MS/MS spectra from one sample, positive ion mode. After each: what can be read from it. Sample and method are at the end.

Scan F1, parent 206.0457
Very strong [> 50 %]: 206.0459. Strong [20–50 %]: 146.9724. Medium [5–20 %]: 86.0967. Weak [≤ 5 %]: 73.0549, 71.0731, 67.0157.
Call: Likely choline sulfate, C[N+](C)(C)CCOS(=O)(=O)[O-] (C5H13NO4S, [M+Na]+). Likely class: Organic sulfuric acids and derivatives. Retention 1.4 min.
Candidates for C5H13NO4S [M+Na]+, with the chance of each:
- choline sulfate, C[N+](C)(C)CCOS(=O)(=O)[O-] 76%
- not listed 24%
Peak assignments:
- 86.0967 C5H12N+ (HNaO4S lost)
- 146.9724 C2H4NaO4S+ (C3H9N lost)
- 206.0459 C5H13NNaO4S+ (precursor)

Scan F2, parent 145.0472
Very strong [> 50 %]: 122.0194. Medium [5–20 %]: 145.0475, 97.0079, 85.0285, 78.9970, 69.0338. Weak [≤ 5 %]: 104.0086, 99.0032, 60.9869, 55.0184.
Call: Ion formula C4H10NaO4+; adduct and structure open. Some main peaks are unassigned, so the spectrum may be mixed. Retention 1.4 min.

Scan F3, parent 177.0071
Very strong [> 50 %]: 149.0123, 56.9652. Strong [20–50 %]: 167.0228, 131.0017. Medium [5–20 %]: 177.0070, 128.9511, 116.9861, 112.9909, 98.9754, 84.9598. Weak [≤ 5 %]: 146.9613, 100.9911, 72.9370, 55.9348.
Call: Probably not a sample metabolite as such: calcium adduct ion, CaC4H9O5+. Retention 1.4 min.

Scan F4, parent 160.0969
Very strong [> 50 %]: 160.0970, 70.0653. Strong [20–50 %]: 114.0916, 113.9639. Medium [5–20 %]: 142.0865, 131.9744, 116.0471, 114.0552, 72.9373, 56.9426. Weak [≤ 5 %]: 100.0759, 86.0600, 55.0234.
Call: Ion C7H14NO3+, likely [M+H]+ of C7H13NO3; structure open. Retention 1.4 min.
Candidates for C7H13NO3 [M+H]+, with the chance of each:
- Medicanine, O=C(O)C1CCN1CCCO 42%
- 1-(2-hydroxyethyl)pyrrolidine-2-carboxylic acid, O=C(O)C1CCCN1CCO 6%
- 1-(1-hydroxyethyl)pyrrolidine-2-carboxylic acid, CC(O)N1CCCC1C(=O)O 5%
- not listed 47%
Peak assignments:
- 70.0653 C4H8N+ (C3H6O3 lost)
- 86.0600 C4H8NO+ (C3H6O2 lost)
- 100.0759 C5H10NO+ (C2H4O2 lost)
- 114.0552 C5H8NO2+ (C2H6O lost)
- 114.0916 C6H12NO+ (CH2O2 lost)
- 142.0865 C7H12NO2+ (H2O lost)
- 160.0970 C7H14NO3+ (precursor)

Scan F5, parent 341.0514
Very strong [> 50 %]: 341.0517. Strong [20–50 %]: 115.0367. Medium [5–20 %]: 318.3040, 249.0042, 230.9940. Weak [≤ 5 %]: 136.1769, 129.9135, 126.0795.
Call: Tentatively O=S(=O)(O)CC1OC(OCC(O)CO)C(O)C(O)C1O or a related isomer (C9H18O10S, [M+Na]+). Retention 1.4 min.
Candidates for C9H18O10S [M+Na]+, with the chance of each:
- O=S(=O)(O)CC1OC(OCC(O)CO)C(O)C(O)C1O 68%
- O=S(=O)(O)CC1OC(OC(CO)CO)C(O)C(O)C1O 13%
- not listed 19%
Peak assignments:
- 115.0367 C3H8NaO3+
- 249.0042 C6H10NaO7S+ (C3H8O3 lost)
- 341.0517 C9H18NaO10S+ (precursor)

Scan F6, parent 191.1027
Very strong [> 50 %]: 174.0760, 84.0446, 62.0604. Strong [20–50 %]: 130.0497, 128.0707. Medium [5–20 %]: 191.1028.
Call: Tentatively n5-(2-hydroxyethyl)-l-glutamine, NC(CCC(=O)NCCO)C(=O)O (C7H14N2O4, [M+H]+). Retention 1.4 min.
Candidates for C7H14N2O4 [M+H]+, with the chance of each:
- n5-(2-hydroxyethyl)-l-glutamine, NC(CCC(=O)NCCO)C(=O)O 64%
- 2-amino-5-(2-aminoethoxy)-5-oxopentanoic acid, NCCOC(=O)CCC(N)C(=O)O 12%
- not listed 24%
Peak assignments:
- 62.0604 C2H8NO+ (C5H7NO3 lost)
- 84.0446 C4H6NO+ (C3H9NO3 lost)
- 128.0707 C6H10NO2+ (CH5NO2 lost)
- 130.0497 C5H8NO3+ (C2H7NO lost)
- 174.0760 C7H12NO4+ (NH3 lost)
- 191.1028 C7H15N2O4+ (precursor)

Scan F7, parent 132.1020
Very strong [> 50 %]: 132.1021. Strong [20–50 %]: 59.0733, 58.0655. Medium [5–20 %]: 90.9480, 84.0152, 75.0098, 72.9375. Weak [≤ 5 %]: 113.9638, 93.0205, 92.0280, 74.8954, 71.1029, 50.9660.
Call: Ion formula C6H14NO2+; adduct and structure open. This scan alone may not settle the call. Retention 1.5 min.
Peak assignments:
- 58.0655 C3H8N+ (C3H6O2 lost)
- 132.1021 C6H14NO2+ (precursor)

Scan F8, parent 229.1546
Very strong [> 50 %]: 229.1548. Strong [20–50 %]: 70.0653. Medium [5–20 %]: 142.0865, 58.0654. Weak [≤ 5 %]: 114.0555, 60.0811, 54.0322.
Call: Tentatively Tmap, CC(C(=O)N1CCCC1C(=O)[O-])[N+](C)(C)C or a related isomer (C11H21N2O3, [M]+). Likely class: Carboxylic acids and derivatives. Retention 1.5 min.
Candidates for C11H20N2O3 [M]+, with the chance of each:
- Tmap, CC(C(=O)N1CCCC1C(=O)[O-])[N+](C)(C)C 44%
- not listed 56%
Peak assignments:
- 58.0654 C3H8N+ (C8H13NO3 lost)
- 60.0811 C3H10N+ (C8H11NO3 lost)
- 70.0653 C4H8N+ (C7H13NO3 lost)
- 114.0555 C5H8NO2+ (C6H13NO lost)
- 142.0865 C7H12NO2+ (C4H9NO lost)
- 229.1548 C11H21N2O3+ (precursor)

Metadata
Source: Camellia sinensis
MS platform: Thermo Q-Exactive Focus
Material: dark tea leaves
Time: 2 years storage
Factory: Hunan Baishaxi Tea Factory Co. Ltd
Treatment: Fuzhuan brick tea
Data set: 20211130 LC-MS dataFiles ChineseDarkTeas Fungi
